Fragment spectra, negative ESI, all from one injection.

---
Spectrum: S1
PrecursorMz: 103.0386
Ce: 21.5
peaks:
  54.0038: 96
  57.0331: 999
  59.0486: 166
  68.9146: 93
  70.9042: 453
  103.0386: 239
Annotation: Precursor loses CO2 to 59.0486, CH2O2 to 57.0331. It comes off at 12.6 min.

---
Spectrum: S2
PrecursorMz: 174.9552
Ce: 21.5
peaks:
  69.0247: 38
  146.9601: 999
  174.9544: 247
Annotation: Reads as inorganic or metal-containing ion. A better scan would help confirm this. It comes off at 12.6 min.

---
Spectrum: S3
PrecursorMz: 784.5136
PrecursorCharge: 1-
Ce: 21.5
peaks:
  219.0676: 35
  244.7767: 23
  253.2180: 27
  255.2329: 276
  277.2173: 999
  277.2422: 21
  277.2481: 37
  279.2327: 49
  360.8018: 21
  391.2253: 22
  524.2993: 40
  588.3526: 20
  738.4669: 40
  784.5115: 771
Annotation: Probably PS 36:3, C42H76NO10P, as [M-H]-. It comes off at 12.6 min.
Peaks:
- 784.5115 = precursor
- 279.2327 = C18H31O2-
- 277.2173 = C18H29O2-
- 255.2329 = C16H31O2-

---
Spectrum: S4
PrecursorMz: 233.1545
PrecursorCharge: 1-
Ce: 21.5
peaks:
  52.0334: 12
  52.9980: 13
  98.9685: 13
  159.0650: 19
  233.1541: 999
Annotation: Best ion formula, uncertain: C15H21O2-. A better scan would help confirm this. It comes off at 12.6 min.

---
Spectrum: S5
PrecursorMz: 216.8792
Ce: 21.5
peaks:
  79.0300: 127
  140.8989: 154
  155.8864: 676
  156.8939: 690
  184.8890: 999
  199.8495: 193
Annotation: Reads as inorganic or metal-containing ion. It comes off at 12.6 min.

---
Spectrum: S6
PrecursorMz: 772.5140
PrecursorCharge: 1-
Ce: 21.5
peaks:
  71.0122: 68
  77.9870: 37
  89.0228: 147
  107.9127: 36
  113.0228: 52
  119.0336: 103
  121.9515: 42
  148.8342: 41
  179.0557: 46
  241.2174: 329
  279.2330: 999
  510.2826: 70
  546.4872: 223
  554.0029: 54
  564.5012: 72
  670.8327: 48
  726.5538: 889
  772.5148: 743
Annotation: C41H75NO10P-; most likely C41H76NO10P as [M-H]-. No structure assigned. Class: Glycerophospholipids. A better scan would help confirm this. It comes off at 12.6 min.
Peaks:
- 772.5148 = precursor
- 564.5012 = C35H66NO4-
- 510.2826 = C23H45NO9P-
- 279.2330 = C18H31O2-
- 241.2174 = C15H29O2-
- 179.0557 = C6H11O6-

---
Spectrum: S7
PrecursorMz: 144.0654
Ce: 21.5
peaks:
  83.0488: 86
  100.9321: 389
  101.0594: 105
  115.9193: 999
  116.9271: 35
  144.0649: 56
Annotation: Reads as inorganic or metal-containing ion. It comes off at 12.6 min.

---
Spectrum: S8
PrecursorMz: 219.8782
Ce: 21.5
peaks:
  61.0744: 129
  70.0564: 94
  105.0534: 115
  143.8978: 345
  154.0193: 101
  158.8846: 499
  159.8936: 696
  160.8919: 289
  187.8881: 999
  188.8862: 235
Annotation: Reads as inorganic or metal-containing ion. It comes off at 12.6 min.

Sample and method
Organism or sample type: Solanum lycopersicum
Acquired on: Thermo Q Exactive Plus Orbitrap
Treatment: control (no waterlogging)
Strain: Moneymaker
Method: C30 reversed phase, negative mode
Material: roots
Extract: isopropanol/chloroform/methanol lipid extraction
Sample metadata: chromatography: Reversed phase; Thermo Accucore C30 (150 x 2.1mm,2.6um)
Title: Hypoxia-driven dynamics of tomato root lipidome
